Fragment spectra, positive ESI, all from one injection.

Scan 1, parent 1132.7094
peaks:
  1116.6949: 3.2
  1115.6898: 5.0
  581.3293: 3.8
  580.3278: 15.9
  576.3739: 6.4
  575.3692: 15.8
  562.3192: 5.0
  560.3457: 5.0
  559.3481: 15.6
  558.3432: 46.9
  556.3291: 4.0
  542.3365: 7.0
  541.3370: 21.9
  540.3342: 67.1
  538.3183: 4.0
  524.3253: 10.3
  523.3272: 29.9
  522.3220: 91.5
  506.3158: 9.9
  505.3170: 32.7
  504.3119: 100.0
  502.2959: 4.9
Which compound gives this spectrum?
The ion is C58H106N3O14S2+. This ion alone may not settle the call. Some main peaks are unassigned, so the spectrum may be mixed. Observed at 287 s.

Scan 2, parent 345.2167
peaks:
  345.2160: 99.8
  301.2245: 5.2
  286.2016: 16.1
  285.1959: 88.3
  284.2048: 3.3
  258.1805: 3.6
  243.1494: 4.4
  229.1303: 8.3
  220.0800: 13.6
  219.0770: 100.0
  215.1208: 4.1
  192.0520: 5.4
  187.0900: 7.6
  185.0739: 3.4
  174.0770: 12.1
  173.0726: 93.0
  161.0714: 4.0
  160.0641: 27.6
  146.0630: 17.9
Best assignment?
Neutral losses: C2H4O2 to 285.1959. Best ion formula, uncertain: C20H29N2O3+. A better scan would help confirm this. Confidence 0.70. Observed at 290 s.

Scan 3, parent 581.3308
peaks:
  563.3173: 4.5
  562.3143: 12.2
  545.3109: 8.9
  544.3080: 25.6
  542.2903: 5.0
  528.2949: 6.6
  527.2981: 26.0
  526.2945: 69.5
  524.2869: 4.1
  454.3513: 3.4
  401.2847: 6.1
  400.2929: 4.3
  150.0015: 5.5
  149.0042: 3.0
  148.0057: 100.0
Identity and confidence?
Ion C29H51NNaO7S+, likely [M+Na]+ of C29H51NO7S; structure open. Likely class: Steroids and steroid derivatives. The selected precursor is its M+1 isotope peak. Confidence 0.91. Observed at 296 s.

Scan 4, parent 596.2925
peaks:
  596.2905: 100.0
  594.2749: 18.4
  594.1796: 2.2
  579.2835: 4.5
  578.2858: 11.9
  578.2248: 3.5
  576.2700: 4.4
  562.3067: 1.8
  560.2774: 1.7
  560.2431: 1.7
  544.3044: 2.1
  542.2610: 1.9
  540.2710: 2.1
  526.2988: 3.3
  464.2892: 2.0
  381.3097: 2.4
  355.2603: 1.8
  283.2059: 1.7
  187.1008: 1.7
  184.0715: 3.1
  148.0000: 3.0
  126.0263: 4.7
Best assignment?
Neutral losses: 3 H2O to 542.2610. Ranked ion formulas (unconfirmed): C30H43N3NaO8+ (score 0.41, explains 71%). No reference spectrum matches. Observed at 296 s.

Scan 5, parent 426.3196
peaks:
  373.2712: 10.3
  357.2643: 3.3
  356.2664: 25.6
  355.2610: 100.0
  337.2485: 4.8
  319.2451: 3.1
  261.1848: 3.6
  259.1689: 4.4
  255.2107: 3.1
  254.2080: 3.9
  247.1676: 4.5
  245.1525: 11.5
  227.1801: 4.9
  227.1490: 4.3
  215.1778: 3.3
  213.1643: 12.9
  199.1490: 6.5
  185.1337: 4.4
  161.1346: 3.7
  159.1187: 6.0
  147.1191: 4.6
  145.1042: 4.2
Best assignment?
[M+NH4]+ of C24H40O5; probably cholic acid, CC(CCC(=O)O)C1CCC2C3C(O)CC4CC(O)CCC4(C)C3CC(O)C12C or a near isomer. Likely class: Steroids and steroid derivatives. A better scan would help confirm this. Confidence 0.81. Observed at 298 s.
Candidates for C24H40O5 [M+NH4]+, with the chance of each: cholic acid, CC(CCC(=O)O)C1CCC2C3C(O)CC4CC(O)CCC4(C)C3CC(O)C12C (35%); Muricholic acid, CC(CCC(=O)O)C1CCC2C3C(O)C(O)C4CC(O)CCC4(C)C3CCC12C (18%); CC(CCC(=O)O)C1CC(O)C2C3CCC4CC(O)CCC4(C)C3C(O)CC12C (4%); none of these (43%)

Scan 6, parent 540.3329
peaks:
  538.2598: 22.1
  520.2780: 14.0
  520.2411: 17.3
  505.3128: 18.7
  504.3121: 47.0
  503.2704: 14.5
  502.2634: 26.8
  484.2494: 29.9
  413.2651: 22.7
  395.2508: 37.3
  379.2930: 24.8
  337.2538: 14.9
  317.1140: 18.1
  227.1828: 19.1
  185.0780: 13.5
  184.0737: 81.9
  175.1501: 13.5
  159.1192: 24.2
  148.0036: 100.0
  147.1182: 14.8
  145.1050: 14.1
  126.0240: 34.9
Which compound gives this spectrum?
Neutral losses: 2 H2O to 504.3121, C8H13NO5 to 337.2538. Ranked ion formulas (unconfirmed): C29H50NO6S+ (score 0.10, explains 56%). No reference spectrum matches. Observed at 300 s.

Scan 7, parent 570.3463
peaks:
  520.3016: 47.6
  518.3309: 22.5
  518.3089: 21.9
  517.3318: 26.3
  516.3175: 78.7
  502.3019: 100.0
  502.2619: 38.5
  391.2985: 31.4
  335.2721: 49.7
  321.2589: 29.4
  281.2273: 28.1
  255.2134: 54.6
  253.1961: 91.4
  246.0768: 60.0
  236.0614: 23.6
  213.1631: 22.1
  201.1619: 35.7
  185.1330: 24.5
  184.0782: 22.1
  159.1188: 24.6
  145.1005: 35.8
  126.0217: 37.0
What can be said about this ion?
Neutral losses: 3 H2O to 516.3175. Ion C30H52NO7S+, likely [M+H]+ of C30H51NO7S; structure open. Likely class: Steroids and steroid derivatives. A better scan would help confirm this. Confidence 0.74. Observed at 302 s.
Candidates, with the chance of each: CC(C=CC(C)C1CCC2C3C(O)CC4CC(O)CCC4(C)C3CC(O)C12C)C(C)C(=O)NCCS(=O)(=O)O as [M+H]+ (in silico) (9%); CC(CCC(C)(O)C(C)C(=O)NCCS(=O)(=O)O)C1CCC2C3C(O)CC4CC(O)CCC4(C)C3CC(O)C12C as [M+H-H2O]+ (in silico) (4%); none of these (87%)

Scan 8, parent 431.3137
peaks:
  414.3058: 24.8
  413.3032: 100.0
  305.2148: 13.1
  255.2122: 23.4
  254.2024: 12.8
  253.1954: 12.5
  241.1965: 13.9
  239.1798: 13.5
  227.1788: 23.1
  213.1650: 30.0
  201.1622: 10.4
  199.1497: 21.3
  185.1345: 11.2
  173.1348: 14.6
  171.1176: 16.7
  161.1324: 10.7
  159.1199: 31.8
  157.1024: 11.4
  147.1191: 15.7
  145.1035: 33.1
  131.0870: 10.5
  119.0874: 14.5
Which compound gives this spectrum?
Neutral losses: H2O to 413.3032. The ion is C27H43O4+. A better scan would help confirm this. Observed at 303 s.

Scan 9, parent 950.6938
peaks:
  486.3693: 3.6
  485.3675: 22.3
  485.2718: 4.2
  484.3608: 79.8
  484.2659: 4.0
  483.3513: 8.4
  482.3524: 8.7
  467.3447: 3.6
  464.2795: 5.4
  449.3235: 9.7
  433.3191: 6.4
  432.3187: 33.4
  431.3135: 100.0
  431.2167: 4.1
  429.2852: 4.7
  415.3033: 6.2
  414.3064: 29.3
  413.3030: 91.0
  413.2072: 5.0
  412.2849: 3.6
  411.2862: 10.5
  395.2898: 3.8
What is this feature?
[2M+NH4]+ of C27H46O6; a weak lead is CC(CCC(O)C(C)C(=O)O)C1CCC2C3C(O)CC4CC(O)CCC4(C)C3CC(O)C12C or something close to it. This ion alone may not settle the call. Confidence 0.66. Observed at 303 s.

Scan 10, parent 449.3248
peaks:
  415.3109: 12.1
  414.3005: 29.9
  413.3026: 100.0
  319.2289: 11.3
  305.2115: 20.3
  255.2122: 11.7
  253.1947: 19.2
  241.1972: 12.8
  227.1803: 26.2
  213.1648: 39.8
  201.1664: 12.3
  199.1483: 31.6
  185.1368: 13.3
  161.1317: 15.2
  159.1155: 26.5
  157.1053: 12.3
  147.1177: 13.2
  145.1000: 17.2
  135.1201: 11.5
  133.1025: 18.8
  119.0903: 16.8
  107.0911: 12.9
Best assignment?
Neutral losses: 2 H2O to 413.3026. Peaks explained: 413.3026 C27H41O3+, 213.1648 C16H21+, 199.1483 C15H19+, 159.1155 C12H15+. [M+H-H2O]+ of C27H46O6; probably CC(CCCC(CO)C(=O)O)C1CCC2C3C(O)CC4CC(O)CCC4(C)C3CC(O)C12C or a near isomer. Likely class: Steroids and steroid derivatives. Confidence 0.71. Observed at 303 s.

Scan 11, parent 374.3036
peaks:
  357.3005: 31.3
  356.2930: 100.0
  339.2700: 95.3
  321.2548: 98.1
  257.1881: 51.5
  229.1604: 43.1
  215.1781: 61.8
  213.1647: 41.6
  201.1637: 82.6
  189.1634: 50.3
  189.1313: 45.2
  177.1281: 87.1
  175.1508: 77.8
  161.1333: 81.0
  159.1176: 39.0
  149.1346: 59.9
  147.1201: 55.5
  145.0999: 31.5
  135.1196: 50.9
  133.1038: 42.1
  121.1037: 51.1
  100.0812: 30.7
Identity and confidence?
Neutral losses: H2O to 356.2930. Main product ions: 356.2930 C24H38NO+, 339.2700 C24H35O+, 177.1281 C12H17O+. The ion is C24H40NO2+. Observed at 304 s.

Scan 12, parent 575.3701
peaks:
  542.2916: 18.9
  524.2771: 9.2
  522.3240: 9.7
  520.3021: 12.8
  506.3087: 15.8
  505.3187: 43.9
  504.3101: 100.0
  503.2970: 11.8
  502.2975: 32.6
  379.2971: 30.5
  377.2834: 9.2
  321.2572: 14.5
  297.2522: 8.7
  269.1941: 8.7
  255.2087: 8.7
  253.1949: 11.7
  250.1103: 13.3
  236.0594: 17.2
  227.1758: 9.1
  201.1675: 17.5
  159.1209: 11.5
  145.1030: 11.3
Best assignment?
Ion C29H55N2O7S+, likely [M+NH4]+ of C29H51NO7S; structure open. A better scan would help confirm this. Confidence 0.73. Observed at 304 s.
Candidates for C29H51NO7S [M+NH4]+, with the chance of each: CC(CCCC(C)C1CCC2C3C(O)CC4CC(O)CCC4(C)C3CC(O)C12C)C(=O)NCCS(=O)(=O)O (19%); CC(CCCC(C)C1CCC2C3C(O)CC4CC(O)CC(O)C4(C)C3CCC12C)C(=O)NCCS(=O)(=O)O (3%); none of these (78%)

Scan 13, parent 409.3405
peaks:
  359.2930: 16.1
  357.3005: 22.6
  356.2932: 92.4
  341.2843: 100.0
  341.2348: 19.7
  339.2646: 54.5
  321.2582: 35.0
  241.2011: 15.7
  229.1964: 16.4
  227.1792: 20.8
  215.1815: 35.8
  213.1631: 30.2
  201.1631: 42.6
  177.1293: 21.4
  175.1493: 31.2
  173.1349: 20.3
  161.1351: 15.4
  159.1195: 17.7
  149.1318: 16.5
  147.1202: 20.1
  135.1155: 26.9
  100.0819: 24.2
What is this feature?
Fragment formulas: 356.2932 C24H38NO+, 339.2646 C19H35N2O3+. Best ion formula, uncertain: C24H45N2O3+. Observed at 305 s.

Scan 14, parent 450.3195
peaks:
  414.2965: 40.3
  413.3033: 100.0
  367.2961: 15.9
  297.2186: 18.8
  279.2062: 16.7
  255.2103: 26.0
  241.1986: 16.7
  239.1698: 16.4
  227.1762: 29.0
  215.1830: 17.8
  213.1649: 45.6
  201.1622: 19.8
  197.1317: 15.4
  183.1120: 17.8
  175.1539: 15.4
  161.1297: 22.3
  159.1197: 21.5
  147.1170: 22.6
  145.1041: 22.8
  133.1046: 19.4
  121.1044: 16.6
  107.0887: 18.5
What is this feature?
Fragments: 255.2103 C19H27+, 213.1649 C16H21+, 201.1622 C15H21+, 147.1170 C11H15+. The ion is C26H44NO5+. Some main peaks are unassigned, so the spectrum may be mixed. Observed at 308 s.

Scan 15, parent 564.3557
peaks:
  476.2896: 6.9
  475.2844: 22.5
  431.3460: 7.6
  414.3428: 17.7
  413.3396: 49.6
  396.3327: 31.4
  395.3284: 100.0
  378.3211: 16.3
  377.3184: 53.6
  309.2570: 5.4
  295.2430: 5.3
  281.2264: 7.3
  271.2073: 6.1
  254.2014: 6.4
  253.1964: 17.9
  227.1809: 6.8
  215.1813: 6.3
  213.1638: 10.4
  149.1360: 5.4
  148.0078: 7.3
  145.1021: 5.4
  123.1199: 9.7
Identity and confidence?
Ion C28H54NO8S+, likely [M+NH4]+ of C28H50O8S; structure open. Observed at 309 s.

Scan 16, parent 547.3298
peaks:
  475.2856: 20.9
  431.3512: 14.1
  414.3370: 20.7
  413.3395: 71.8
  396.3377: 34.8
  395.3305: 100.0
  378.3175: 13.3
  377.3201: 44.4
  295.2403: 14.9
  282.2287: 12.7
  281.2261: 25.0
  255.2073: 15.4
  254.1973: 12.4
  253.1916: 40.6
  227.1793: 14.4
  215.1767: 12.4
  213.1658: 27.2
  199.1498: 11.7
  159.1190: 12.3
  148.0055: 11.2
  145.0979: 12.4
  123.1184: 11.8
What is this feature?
Best ion formula, uncertain: C28H51O8S+. This ion alone may not settle the call. Observed at 309 s.

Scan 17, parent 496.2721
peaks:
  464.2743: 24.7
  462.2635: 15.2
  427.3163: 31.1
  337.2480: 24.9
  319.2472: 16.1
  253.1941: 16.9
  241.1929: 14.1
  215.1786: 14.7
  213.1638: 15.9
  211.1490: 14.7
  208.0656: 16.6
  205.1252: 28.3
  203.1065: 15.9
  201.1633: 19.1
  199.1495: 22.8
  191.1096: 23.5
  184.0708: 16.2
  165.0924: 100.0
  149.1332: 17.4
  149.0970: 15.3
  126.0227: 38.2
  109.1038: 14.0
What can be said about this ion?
Peaks explained: 205.1252 C10H21O2S+, 126.0227 C2H8NO3S+. Best ion formula, uncertain: C26H42NO6S+. Observed at 310 s.

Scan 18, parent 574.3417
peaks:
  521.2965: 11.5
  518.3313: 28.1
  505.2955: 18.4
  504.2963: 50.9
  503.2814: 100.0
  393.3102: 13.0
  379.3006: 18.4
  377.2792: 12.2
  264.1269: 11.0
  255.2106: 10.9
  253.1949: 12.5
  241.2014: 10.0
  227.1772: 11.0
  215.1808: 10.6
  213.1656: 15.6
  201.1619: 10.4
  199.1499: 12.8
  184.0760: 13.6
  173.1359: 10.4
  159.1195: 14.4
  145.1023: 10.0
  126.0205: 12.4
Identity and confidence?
[M+H]+ of C29H51NO8S; probably CC(CCC(O)C(C)C(=O)NCCS(=O)(=O)O)C1CCC2C3C(O)CC4CC(O)CCC4(C)C3CC(O)C12C or a near isomer. Likely class: Steroids and steroid derivatives. A better scan would help confirm this. Confidence 0.83. Observed at 312 s.
Candidates for C29H51NO8S [M+H]+, with the chance of each: CC(CCC(O)C(C)C(=O)NCCS(=O)(=O)O)C1CCC2C3C(O)CC4CC(O)CCC4(C)C3CC(O)C12C (24%); none of these (76%)

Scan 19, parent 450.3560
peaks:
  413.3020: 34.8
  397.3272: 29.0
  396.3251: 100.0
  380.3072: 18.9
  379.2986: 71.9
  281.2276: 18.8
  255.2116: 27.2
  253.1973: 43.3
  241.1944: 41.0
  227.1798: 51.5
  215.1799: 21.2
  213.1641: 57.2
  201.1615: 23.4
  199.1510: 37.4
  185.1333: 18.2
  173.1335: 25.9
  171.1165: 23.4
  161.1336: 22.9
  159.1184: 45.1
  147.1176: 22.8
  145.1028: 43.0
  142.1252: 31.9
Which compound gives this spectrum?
Neutral losses: 3 H2O to 396.3251. The ion is C27H48NO4+. A better scan would help confirm this. Observed at 313 s.

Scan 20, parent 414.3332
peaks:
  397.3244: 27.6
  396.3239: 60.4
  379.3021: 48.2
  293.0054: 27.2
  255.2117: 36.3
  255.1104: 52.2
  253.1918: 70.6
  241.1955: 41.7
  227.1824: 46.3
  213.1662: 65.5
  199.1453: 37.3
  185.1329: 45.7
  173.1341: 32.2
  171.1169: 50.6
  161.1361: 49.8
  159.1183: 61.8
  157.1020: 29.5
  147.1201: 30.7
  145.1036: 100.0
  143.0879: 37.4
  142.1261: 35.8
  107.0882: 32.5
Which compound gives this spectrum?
Neutral losses: H2O to 396.3239. Best ion formula, uncertain: C27H44NO2+. A better scan would help confirm this. Some main peaks are unassigned, so the spectrum may be mixed. Observed at 313 s.

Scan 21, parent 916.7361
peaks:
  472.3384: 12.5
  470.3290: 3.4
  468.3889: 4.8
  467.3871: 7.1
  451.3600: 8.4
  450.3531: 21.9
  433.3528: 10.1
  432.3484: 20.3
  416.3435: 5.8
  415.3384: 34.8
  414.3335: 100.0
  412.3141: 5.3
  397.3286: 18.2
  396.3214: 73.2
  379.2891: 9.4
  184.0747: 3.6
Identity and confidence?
Best ion formula, uncertain: C54H98N3O8+. This ion alone may not settle the call. Confidence 0.72. Observed at 315 s.

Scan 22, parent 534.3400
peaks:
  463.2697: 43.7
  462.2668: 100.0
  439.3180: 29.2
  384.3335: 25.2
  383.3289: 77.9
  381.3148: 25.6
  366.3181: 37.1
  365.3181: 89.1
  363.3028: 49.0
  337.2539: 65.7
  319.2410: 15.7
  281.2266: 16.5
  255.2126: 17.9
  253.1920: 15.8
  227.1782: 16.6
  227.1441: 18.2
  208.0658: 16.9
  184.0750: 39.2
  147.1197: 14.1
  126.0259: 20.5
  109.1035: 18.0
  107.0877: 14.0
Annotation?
No confident formula. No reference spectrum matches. Observed at 318 s.

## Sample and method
Source given for the study: animalia
MS platform: maXis
Preparation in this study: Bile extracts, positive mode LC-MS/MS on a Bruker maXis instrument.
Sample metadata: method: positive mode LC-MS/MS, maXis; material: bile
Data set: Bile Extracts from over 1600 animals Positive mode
Tags: Bile Acids, Animals, Bile Salts
